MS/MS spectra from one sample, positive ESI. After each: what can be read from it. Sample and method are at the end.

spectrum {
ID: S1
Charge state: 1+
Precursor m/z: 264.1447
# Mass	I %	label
56.050	11	C3H6N+
60.908	7
61.011	25
84.081	12	C5H10N+ (C6H12O6 lost)
85.028	11	C4H5O2+ (C7H17NO4 lost)
98.024	17	C4H4NO2+ (C7H18O4 lost)
99.081	16	C6H11O+ (C5H11NO5 lost)
101.060	12	C5H9O2+ (C6H13NO4 lost)
103.039	45	C4H7O3+ (C7H15NO3 lost)
104.053	24
109.061	7
109.065	31	C7H9O+ (C4H13NO5 lost)
123.081	23	C8H11O+ (C3H11NO5 lost)
127.076	32	C7H11O2+ (C4H11NO4 lost)
145.086	44	C7H13O3+ (C4H9NO3 lost)
152.070	10	C8H10NO2+ (C3H12O4 lost)
169.086	100	C9H13O3+ (C2H9NO3 lost)
170.089	15
172.061	11
183.102	30	C10H15O3+ (CH7NO3 lost)
200.056	7
212.779	8
212.790	9
218.066	14
220.064	28
229.106	9	C11H17O5+ (H2O + NH3 lost)
230.161	8
233.124	9
}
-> Ion formula probably C11H22NO6+. Estimated probability 0.59. RT = 1.0 min

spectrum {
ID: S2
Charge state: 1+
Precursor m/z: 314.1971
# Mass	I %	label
59.050	13	C3H7O+
69.070	11	C5H9+
74.097	11
95.086	31	C7H11+
97.065	100	C6H9O+
99.044	53	C5H7O2+
99.081	11	C6H11O+
101.060	72	C5H9O2+
107.086	8	C8H11+
109.065	22	C7H9O+
109.101	22	C8H13+
111.044	12	C6H7O2+
111.081	32	C7H11O+
113.060	50	C6H9O2+
115.076	48	C6H11O2+ (C10H17NO3 lost)
121.101	18	C9H13+ (C7H15NO5 lost)
123.081	54	C8H11O+ (C8H17NO4 lost)
125.060	10	C7H9O2+ (C9H19NO3 lost)
127.076	11	C7H11O2+ (C9H17NO3 lost)
137.097	25	C9H13O+ (C7H15NO4 lost)
141.091	8	C8H13O2+ (C8H15NO3 lost)
155.107	13	C9H15O2+ (C7H13NO3 lost)
157.086	11	C8H13O3+ (C8H15NO2 lost)
165.091	14	C10H13O2+ (C6H15NO3 lost)
169.086	33	C9H13O3+ (C7H15NO2 lost)
183.102	11	C10H15O3+ (C6H13NO2 lost)
223.133	13	C13H19O3+ (C3H9NO2 lost)
301.165	9
}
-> Ion C16H28NO5+, likely [M+NH4]+ of C16H24O5; structure open. Estimated probability 0.79. RT = 3.4 min

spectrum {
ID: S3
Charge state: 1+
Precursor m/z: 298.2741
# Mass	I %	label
55.055	11	C4H7+
57.070	7	C4H9+
60.045	22	C2H6NO+
67.055	10	C5H7+
69.070	16	C5H9+
72.045	10	C3H6NO+
79.055	7	C6H7+
80.948	7
81.070	20	C6H9+
83.086	24	C6H11+
87.044	17	C4H7O2+
89.060	18
91.890	9
93.070	11	C7H9+
95.086	24	C7H11+
97.065	8	C6H9O+
97.101	11	C7H13+
109.102	17	C8H13+ (C10H23NO2 lost)
121.102	17	C9H13+ (C9H23NO2 lost)
123.081	7	C8H11O+ (C10H25NO lost)
123.117	13	C9H15+ (C9H21NO2 lost)
135.117	10	C10H15+ (C8H21NO2 lost)
137.133	11	C10H17+ (C8H19NO2 lost)
149.097	9	C10H13O+ (C8H23NO lost)
268.264	19	C17H34NO+ (CH2O lost)
280.264	24	C18H34NO+ (H2O lost)
282.280	8
298.274	100	precursor
}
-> Ion C18H36NO2+, likely [M+H]+ of C18H35NO2; structure open. Estimated probability 0.72. RT = 4.7 min

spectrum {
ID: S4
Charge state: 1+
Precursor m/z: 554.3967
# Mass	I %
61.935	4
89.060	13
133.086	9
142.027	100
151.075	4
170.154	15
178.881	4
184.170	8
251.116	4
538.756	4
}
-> Fragments with one fitting formula: 170.154 C10H20NO+, 133.086 C6H13O3+, 89.060 C4H9O2+. RT = 6.0 min

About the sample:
Sample origin: Mus musculus
MS platform: Q Exactive
Material: feces
Treatment: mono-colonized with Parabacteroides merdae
Data set: Mono-Colonized GF Reporter Mice
Accession: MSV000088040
